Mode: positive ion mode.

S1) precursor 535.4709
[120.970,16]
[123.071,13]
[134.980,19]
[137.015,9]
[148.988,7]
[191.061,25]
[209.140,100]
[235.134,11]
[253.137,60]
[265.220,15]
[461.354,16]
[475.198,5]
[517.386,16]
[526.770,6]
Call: Composition C34H63O4+; not identified further. A better scan would help confirm this. Some main peaks are unassigned, so the spectrum may be mixed. Retention 13.6 min.

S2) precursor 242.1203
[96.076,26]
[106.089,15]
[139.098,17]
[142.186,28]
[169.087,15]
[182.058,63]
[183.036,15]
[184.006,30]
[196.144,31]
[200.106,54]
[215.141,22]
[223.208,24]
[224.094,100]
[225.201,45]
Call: Tentative composition C12H20NO2S+. A better scan would help confirm this. Some main peaks are unassigned, so the spectrum may be mixed. Retention 13.7 min.

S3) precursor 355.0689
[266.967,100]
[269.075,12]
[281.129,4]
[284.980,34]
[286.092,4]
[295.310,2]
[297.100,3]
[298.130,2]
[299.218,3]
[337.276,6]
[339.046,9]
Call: Reads as siloxane background ion. A better scan would help confirm this. (p = 0.93). Retention 13.7 min.

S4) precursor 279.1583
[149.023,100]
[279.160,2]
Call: [M+H]+ of C16H22O4; a weak lead is Dibutyl phthalate, CCCCOC(=O)c1ccccc1C(=O)OCCCC or something close to it. Class: Benzene and substituted derivatives. (p = 0.52). Retention 13.8 min.
Candidates for C16H22O4 [M+H]+, with the chance of each: Dibutyl phthalate, CCCCOC(=O)c1ccccc1C(=O)OCCCC (0.52); Diisobutyl phthalate, CC(C)COC(=O)c1ccccc1C(=O)OCC(C)C (0.07); MEHP, CCCCC(CC)COC(=O)c1ccccc1C(=O)O (0.05); not listed (0.36)

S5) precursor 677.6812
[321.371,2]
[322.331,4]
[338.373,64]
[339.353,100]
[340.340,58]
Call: Tentative composition C44H87N2O2+. The selected precursor is its M+2 isotope peak. Retention 13.8 min.

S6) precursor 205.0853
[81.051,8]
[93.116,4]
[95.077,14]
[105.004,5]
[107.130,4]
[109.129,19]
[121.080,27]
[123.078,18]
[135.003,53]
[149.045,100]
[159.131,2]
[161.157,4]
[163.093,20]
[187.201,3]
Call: Composition C12H13O3+; not identified further. A better scan would help confirm this. Some main peaks are unassigned, so the spectrum may be mixed. Retention 13.9 min.

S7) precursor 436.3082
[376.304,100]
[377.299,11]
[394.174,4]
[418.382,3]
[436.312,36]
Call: Ranked ion formulas (unconfirmed): C22H46NO5S+ 0.22. Retention 13.9 min.

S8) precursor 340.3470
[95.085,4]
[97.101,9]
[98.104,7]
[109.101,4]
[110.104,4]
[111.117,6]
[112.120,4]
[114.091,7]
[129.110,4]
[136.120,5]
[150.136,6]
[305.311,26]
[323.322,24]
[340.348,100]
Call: Neutral losses: NH3 to 323.322, H2O + NH3 to 305.311. Low-mass fragments fit 114.091 C6H12NO+, 111.117 C8H15+, 109.101 C8H13+, 97.101 C7H13+, 95.085 C7H11+. Retention 13.9 min.

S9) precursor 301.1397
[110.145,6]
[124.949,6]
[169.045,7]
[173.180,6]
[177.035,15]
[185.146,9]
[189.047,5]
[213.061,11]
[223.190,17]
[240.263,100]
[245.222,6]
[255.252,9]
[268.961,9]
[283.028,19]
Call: Composition C16H22NaO4+; not identified further. This ion alone may not settle the call. Retention 14.0 min.

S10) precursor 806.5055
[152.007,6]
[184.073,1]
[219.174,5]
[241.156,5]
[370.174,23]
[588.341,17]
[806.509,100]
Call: [M+Na]+ of C48H69N3O6; a weak lead is CC(C)Cc1cc(Cn2c(=O)n(Cc3cc(CC(C)C)c(O)c(C(C)(C)C)c3)c(=O)n(Cc3cc(CC(C)C)c(O)c(C(C)(C)C)c3)c2=O)cc(C(C)(C)C)c1O or something close to it. Class: Benzene and substituted derivatives. (p = 0.51). Retention 14.1 min.
Candidates for C48H69N3O6 [M+Na]+, with the chance of each: Irganox 3114, CC(C)(C)c1cc(Cn2c(=O)n(Cc3cc(C(C)(C)C)c(O)c(C(C)(C)C)c3)c(=O)n(Cc3cc(C(C)(C)C)c(O)c(C(C)(C)C)c3)c2=O)cc(C(C)(C)C)c1O (0.30); CC(C)Cc1cc(Cn2c(=O)n(Cc3cc(CC(C)C)c(O)c(C(C)(C)C)c3)c(=O)n(Cc3cc(CC(C)C)c(O)c(C(C)(C)C)c3)c2=O)cc(C(C)(C)C)c1O (0.03); not listed (0.67)

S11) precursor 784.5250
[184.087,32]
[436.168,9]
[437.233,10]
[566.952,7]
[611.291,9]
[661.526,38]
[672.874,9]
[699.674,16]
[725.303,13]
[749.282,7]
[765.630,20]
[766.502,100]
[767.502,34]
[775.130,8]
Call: Tentative composition C48H70N3O6+. This ion alone may not settle the call. Retention 14.1 min.

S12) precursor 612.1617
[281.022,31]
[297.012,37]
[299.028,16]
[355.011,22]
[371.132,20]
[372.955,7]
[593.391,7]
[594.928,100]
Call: Reads as siloxane background ion. A better scan would help confirm this. (p = 0.93). Retention 14.2 min.

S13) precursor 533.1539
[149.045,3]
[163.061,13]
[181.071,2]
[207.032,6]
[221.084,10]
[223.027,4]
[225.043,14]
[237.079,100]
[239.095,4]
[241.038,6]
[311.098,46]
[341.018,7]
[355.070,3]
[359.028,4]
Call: Ranked ion formulas (unconfirmed): C20H29N4O11S+ 0.20. Retention 14.3 min.

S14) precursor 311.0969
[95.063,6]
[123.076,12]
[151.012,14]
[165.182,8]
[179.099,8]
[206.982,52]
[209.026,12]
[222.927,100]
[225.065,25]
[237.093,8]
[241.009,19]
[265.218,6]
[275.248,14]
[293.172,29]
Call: Reads as siloxane background ion. A better scan would help confirm this. (p = 0.93). Retention 14.4 min.

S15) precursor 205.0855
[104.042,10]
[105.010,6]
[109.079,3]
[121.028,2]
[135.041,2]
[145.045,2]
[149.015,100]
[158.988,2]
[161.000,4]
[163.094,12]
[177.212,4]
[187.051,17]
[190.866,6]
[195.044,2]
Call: Tentative composition C12H13O3+. A better scan would help confirm this. Some main peaks are unassigned, so the spectrum may be mixed. Retention 14.5 min.

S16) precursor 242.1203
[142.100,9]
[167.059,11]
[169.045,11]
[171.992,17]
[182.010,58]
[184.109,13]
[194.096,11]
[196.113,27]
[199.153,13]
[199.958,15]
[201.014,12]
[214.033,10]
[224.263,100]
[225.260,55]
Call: Tentative composition C12H20NO2S+. A better scan would help confirm this. Some main peaks are unassigned, so the spectrum may be mixed. Retention 14.5 min.

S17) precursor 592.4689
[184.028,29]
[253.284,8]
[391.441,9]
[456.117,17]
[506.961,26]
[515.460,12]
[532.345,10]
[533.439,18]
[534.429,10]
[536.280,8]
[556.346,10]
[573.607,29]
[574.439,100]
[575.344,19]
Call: Composition C32H67NO6P+; not identified further. A better scan would help confirm this. Retention 14.5 min.

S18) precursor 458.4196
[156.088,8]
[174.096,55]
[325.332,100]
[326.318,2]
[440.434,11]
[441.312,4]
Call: Composition C27H56NO4+; not identified further. A better scan would help confirm this. Retention 14.6 min.

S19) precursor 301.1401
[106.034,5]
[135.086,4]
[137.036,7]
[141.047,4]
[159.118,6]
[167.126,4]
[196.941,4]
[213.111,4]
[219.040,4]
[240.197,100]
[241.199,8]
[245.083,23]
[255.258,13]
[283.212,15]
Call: Tentative composition C16H22NaO4+. A better scan would help confirm this. Retention 14.7 min.

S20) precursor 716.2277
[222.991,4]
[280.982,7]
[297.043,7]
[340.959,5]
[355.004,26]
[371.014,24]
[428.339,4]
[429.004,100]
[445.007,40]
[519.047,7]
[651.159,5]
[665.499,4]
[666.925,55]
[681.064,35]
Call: Reads as siloxane background ion. A better scan would help confirm this. (p = 0.93). Retention 15.0 min.

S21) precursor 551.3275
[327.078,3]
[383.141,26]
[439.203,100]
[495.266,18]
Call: Tentatively bis(2,4-ditert-butylphenyl) phenyl phosphate, CC(C)(C)c1ccc(OP(=O)(Oc2ccccc2)Oc2ccc(C(C)(C)C)cc2C(C)(C)C)c(C(C)(C)C)c1 (C34H47O4P, [M+H]+). Class: Organic phosphoric acids and derivatives. (p = 0.55). Retention 15.0 min.
Candidates for C34H47O4P [M+H]+, with the chance of each: bis(2,4-ditert-butylphenyl) phenyl phosphate, CC(C)(C)c1ccc(OP(=O)(Oc2ccccc2)Oc2ccc(C(C)(C)C)cc2C(C)(C)C)c(C(C)(C)C)c1 (0.55); not listed (0.45)

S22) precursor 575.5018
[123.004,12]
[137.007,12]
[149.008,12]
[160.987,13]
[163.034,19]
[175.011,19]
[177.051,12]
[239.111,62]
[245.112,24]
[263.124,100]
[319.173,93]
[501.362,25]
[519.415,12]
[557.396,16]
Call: Composition C37H67O4+; not identified further. A better scan would help confirm this. Some main peaks are unassigned, so the spectrum may be mixed. Retention 15.1 min.

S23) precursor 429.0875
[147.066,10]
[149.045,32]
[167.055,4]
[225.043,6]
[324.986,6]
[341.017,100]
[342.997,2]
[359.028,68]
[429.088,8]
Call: Reads as siloxane background ion. (p = 0.95). Retention 15.1 min.

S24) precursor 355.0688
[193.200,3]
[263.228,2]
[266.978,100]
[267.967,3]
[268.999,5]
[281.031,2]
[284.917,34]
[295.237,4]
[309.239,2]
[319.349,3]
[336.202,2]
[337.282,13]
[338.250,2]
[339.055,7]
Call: Reads as inorganic or metal-containing ion. A better scan would help confirm this. (p = 0.78). Retention 15.1 min.

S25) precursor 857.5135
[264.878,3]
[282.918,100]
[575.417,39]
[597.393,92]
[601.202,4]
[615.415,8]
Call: Composition C43H79NaO13P+; not identified further. Class: Glycerophospholipids. A better scan would help confirm this. (p = 0.97). Retention 15.2 min.

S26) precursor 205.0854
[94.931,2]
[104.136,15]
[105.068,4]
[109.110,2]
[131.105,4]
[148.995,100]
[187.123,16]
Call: Tentative composition C12H13O3+. A better scan would help confirm this. Some main peaks are unassigned, so the spectrum may be mixed. Retention 15.2 min.

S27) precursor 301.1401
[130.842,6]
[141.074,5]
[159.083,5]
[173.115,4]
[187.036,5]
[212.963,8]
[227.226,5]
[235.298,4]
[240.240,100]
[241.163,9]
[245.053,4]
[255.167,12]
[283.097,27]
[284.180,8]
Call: Composition C16H22NaO4+; not identified further. This ion alone may not settle the call. Retention 15.4 min.

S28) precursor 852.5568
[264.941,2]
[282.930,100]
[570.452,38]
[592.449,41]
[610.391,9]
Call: Tentative composition C43H83NO13P+. This ion alone may not settle the call. Some main peaks are unassigned, so the spectrum may be mixed. Retention 15.5 min.

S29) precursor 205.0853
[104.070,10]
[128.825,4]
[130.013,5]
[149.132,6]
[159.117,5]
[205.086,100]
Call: Tentative composition C12H13O3+. Retention 15.6 min.

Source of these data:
Acquired on: LTQ Velos ETD
Run type: pooled QC
Method: LC-MS/MS lipidomics positive mode
Study: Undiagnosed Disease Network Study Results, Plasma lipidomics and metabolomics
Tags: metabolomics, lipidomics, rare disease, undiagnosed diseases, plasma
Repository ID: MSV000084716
